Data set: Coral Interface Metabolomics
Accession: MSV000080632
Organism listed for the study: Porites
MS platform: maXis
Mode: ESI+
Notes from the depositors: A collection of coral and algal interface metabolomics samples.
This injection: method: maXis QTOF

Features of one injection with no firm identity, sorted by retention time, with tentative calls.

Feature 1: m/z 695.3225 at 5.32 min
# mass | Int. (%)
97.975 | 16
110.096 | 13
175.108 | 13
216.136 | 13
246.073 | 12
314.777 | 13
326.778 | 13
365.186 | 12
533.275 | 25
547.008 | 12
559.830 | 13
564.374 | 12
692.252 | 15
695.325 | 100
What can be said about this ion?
Ion formula probably C33H52NaO14+. This scan alone may not settle the call.

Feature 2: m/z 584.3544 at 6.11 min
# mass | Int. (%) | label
61.939 | 7 | 
191.141 | 7 | C11H20NaO+
197.107 | 6 | 
304.878 | 6 | 
369.205 | 6 | 
373.138 | 6 | 
403.687 | 8 | 
433.147 | 7 | 
481.253 | 9 | 
482.257 | 7 | 
483.207 | 6 | 
525.281 | 100 | C29H42NaO7+ (loss of C3H9N)
526.286 | 25 | 
527.298 | 15 | C29H44NaO7+ (loss of C3H7N)
Annotation?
Ion formula probably C32H51NNaO7+.

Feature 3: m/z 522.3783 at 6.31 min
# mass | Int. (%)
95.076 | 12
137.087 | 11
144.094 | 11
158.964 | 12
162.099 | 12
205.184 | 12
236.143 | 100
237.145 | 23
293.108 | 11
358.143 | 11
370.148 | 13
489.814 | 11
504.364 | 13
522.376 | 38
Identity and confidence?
Ion formula probably C30H52NO6+.

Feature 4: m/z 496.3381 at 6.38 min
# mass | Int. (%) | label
86.082 | 8 | 
88.092 | 4 | 
104.094 | 15 | 
105.098 | 4 | 
124.988 | 10 | 
184.066 | 100 | 
185.069 | 13 | 
224.174 | 4 | 
236.143 | 5 | C17H18N+
313.267 | 9 | 
330.278 | 7 | C22H36NO+ (loss of C2H15O6P)
344.713 | 5 | 
350.003 | 4 | 
496.335 | 21 | precursor
What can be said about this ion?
Ion formula probably C24H51NO7P+.

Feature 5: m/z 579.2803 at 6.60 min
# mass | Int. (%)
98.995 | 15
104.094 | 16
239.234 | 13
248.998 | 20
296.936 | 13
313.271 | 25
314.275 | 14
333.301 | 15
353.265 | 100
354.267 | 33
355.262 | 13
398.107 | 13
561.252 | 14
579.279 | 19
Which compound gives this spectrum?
No formula scored well. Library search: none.

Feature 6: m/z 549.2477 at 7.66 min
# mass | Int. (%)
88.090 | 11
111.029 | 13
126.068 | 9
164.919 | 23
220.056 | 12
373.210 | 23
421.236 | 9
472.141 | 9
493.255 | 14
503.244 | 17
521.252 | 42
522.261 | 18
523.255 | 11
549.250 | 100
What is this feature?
Precursor loses CO to 521.252, CH2O2 to 503.244. No formula scored well. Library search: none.

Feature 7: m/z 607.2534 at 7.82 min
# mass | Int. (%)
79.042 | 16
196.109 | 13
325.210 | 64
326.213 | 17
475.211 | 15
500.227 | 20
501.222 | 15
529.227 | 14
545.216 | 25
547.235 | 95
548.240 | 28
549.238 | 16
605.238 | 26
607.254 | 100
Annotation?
Ion formula probably C35H35N4O6+. This ion alone may not settle the call.

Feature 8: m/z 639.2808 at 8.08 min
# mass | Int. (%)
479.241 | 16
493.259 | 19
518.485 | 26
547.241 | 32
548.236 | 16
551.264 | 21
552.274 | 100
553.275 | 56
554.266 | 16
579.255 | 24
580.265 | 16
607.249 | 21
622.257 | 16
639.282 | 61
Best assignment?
Precursor loses NH3 to 622.257. Formula candidates: C33H43N4O7S+ (score 0.09, explains 82%). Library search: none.

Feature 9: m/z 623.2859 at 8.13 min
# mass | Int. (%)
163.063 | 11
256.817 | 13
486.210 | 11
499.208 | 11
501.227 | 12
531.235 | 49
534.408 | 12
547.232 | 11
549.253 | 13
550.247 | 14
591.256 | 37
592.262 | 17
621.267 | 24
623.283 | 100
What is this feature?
Ion formula probably C36H39N4O6+. This scan alone may not settle the call.

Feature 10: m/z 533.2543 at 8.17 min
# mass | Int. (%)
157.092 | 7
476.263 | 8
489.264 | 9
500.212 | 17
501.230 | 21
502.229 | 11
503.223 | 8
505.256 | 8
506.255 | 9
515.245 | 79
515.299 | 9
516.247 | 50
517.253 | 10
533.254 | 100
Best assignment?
Likely formula C33H32N4O3 ([M+H]+, ion C33H33N4O3+).

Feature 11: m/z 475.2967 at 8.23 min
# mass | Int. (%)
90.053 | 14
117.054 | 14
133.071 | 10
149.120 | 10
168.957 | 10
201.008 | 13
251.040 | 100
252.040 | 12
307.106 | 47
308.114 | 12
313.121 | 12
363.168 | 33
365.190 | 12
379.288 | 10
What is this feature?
Ion formula probably C28H44O4P+. This scan alone may not settle the call. Some main peaks are unassigned, so the spectrum may be mixed.

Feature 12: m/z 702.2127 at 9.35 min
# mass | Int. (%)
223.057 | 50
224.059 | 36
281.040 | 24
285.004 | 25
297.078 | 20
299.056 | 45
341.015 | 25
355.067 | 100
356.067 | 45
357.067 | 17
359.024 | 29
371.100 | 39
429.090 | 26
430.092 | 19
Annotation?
Reads as siloxane background ion. This scan alone may not settle the call.

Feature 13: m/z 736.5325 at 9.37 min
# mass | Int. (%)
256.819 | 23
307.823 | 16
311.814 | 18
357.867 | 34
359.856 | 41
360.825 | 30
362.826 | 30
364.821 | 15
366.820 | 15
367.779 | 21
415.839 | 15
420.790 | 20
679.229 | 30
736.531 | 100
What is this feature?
The ion is C40H75NNaO9+. This ion alone may not settle the call. Some main peaks are unassigned, so the spectrum may be mixed.

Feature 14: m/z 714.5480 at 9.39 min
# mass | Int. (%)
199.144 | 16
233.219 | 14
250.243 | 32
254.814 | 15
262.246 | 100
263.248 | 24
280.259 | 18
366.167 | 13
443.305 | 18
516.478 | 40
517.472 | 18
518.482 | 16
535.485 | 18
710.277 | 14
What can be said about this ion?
Ion formula probably C40H76NO9+. This scan alone may not settle the call. Some main peaks are unassigned, so the spectrum may be mixed.

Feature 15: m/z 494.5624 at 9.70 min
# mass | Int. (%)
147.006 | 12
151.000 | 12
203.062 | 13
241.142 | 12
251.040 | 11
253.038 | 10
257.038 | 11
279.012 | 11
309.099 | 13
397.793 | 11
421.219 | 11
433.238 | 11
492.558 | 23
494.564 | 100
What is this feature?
Ion formula probably C34H72N+. This scan alone may not settle the call. Some main peaks are unassigned, so the spectrum may be mixed.

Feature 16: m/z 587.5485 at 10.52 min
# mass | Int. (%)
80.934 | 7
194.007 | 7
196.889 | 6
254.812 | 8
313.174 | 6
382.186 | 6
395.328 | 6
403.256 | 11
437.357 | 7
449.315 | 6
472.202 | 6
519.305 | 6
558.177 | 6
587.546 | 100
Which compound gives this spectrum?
Ion formula probably C36H72N2NaO2+. This ion alone may not settle the call.

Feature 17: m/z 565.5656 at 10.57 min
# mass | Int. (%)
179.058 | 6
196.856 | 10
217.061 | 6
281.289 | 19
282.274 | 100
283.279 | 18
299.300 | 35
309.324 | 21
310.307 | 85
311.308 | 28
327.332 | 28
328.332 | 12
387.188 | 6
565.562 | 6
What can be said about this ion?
Ion formula probably C36H73N2O2+. This scan alone may not settle the call. Some main peaks are unassigned, so the spectrum may be mixed.

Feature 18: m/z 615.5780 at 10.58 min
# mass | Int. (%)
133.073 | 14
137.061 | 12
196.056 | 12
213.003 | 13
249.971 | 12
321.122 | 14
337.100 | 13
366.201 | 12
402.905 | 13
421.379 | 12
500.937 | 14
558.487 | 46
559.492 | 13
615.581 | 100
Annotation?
Ion formula probably C38H76N2NaO2+. This ion alone may not settle the call. Some main peaks are unassigned, so the spectrum may be mixed.

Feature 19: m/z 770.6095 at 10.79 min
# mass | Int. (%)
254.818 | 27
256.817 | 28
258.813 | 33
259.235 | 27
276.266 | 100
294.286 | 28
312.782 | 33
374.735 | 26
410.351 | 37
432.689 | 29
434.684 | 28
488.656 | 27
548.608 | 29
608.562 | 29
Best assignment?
Ion formula probably C44H84NO9+. This scan alone may not settle the call. Some main peaks are unassigned, so the spectrum may be mixed.

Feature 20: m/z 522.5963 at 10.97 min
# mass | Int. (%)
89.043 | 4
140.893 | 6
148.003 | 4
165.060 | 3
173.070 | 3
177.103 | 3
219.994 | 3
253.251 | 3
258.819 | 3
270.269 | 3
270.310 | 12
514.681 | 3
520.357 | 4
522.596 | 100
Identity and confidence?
Ion formula probably C36H76N+.

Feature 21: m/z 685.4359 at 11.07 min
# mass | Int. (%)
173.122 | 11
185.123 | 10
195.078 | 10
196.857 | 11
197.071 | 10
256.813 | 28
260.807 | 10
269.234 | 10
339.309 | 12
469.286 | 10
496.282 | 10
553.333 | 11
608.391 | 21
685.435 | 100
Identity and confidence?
The ion is C42H63NaO4P+. This ion alone may not settle the call.

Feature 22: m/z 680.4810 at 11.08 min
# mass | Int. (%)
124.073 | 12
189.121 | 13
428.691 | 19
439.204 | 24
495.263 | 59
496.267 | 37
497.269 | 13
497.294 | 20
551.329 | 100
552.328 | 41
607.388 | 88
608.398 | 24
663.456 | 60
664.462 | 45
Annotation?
Ion formula probably C42H67NO4P+. This scan alone may not settle the call.

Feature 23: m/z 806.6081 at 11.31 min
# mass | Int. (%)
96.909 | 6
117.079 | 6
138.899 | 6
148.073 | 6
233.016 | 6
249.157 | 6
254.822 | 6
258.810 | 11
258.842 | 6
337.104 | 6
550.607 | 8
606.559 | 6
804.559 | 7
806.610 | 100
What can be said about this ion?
Ion formula probably C45H85NNaO9+. This ion alone may not settle the call.

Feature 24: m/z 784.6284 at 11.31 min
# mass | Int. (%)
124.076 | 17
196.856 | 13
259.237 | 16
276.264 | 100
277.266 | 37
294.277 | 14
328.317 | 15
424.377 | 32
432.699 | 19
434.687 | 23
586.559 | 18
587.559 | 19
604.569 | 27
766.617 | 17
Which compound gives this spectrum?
Ion formula probably C45H86NO9+. Some main peaks are unassigned, so the spectrum may be mixed.

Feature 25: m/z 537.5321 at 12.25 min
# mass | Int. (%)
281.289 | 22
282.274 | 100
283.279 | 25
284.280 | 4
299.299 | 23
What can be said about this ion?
Ion formula probably C34H69N2O2+. This scan alone may not settle the call. Some main peaks are unassigned, so the spectrum may be mixed.
